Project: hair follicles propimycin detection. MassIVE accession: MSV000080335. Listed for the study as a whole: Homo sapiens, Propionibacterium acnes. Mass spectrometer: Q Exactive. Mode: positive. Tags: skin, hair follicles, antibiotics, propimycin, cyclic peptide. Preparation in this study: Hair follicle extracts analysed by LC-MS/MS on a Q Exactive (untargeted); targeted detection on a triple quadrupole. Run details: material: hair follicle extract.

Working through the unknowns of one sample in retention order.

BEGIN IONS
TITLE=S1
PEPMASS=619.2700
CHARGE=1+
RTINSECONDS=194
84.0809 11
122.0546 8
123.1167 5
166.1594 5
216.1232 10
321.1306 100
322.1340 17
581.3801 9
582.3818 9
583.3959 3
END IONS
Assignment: By mass alone: 166.1594 C11H20N+, 84.0809 C5H10N+. No confident formula. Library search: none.

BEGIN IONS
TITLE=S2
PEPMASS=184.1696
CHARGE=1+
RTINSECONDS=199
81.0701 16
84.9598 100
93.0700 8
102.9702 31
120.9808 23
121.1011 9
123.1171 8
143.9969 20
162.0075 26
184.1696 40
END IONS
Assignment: Tentative composition C11H22NO+. This spectrum alone may not be enough to confirm it. Much of the strong signal is not assigned to this ion.

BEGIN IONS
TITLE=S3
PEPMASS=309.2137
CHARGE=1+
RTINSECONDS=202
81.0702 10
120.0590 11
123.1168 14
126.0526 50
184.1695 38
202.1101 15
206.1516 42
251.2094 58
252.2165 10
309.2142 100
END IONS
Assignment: Tentatively carboxymethyl-dimethyl-[3-(octanoylamino)propyl]azanium, CCCCCCCC(=O)NCCC[N+](C)(C)CC(=O)[O-] (C15H30N2O3, [M+Na]+). Likely class: Carboxylic acids and derivatives.
Chance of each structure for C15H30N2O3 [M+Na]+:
- carboxymethyl-dimethyl-[3-(octanoylamino)propyl]azanium, CCCCCCCC(=O)NCCC[N+](C)(C)CC(=O)[O-] 0.67
- something else 0.33

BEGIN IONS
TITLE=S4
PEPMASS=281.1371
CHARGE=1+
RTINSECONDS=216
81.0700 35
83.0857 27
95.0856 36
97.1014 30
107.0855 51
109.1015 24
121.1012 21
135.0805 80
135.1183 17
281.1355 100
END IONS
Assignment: By mass alone: 107.0855 C8H11+, 95.0856 C7H11+, 81.0700 C6H9+. Formula candidates: C15H21O5+ 0.13. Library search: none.

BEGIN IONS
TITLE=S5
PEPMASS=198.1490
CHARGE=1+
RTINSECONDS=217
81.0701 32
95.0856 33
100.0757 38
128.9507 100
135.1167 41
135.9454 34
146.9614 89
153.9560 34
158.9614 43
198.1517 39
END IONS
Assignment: Tentative composition C11H20NO2+. Much of the strong signal is not assigned to this ion.

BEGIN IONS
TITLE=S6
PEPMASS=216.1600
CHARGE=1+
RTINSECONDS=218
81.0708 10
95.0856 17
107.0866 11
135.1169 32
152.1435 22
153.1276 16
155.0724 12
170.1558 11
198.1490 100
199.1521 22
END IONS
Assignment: Neutral losses: H2O to 198.1490, CH2O2 to 170.1558, CH2O2 + H2O to 152.1435. Tentative composition C11H22NO3+. This ion alone may not settle the call.

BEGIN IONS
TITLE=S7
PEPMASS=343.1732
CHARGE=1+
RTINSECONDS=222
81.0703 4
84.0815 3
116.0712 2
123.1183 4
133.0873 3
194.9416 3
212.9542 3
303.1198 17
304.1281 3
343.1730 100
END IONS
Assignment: By mass alone: 116.0712 C5H10NO2+, 84.0815 C5H10N+, 81.0703 C6H9+. No confident formula. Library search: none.

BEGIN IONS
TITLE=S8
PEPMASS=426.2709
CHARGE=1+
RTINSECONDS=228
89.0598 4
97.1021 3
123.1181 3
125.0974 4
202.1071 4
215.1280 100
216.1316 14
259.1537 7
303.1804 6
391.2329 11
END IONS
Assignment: Neutral losses: H2O + NH3 to 391.2329. Likely formula C19H36O9 ([M+NH4]+, ion C19H40NO9+).
Chance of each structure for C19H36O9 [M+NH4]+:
- O=C(O)CCCCCCCC(=O)OCCOCCOCCOCCOCCO (in silico) 0.16
- something else 0.84

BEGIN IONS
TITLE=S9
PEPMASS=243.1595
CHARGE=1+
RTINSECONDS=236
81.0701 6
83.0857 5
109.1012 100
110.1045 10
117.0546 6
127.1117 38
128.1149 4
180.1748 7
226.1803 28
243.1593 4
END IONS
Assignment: Likely formula C13H22O4 ([M+H]+, ion C13H23O4+).

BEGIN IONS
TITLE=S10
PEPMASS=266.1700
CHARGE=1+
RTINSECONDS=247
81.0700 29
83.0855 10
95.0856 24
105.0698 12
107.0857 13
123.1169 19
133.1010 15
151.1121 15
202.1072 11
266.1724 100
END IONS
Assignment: By mass alone: 133.1010 C10H13+, 95.0856 C7H11+, 81.0700 C6H9+. No confident formula. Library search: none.

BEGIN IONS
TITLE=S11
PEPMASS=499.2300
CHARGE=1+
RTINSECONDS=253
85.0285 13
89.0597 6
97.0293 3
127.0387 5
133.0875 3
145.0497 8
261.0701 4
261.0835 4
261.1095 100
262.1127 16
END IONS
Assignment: Tentative composition C26H36NaO8+.

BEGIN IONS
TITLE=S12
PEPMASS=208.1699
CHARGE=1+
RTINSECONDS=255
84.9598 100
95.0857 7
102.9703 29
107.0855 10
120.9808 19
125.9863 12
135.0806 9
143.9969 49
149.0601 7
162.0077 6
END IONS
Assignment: The ion is C13H22NO+. This ion alone may not settle the call. Much of the strong signal is not assigned to this ion.

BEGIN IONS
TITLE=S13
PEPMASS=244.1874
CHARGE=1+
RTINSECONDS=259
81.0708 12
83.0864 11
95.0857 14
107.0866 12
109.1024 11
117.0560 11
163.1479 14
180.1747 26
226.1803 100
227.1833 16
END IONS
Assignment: No confident formula. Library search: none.

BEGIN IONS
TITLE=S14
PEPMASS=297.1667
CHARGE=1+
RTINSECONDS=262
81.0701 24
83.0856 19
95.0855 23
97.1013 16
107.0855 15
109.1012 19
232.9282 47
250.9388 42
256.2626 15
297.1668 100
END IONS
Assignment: By mass alone: 95.0855 C7H11+, 83.0856 C6H11+, 81.0701 C6H9+. No confident formula. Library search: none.

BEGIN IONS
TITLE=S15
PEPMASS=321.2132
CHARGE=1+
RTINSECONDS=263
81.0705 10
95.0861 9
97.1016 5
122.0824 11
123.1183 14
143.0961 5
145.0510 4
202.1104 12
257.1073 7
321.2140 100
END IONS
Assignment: By mass alone: 97.1016 C7H13+, 95.0861 C7H11+, 81.0705 C6H9+. No confident formula. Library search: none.
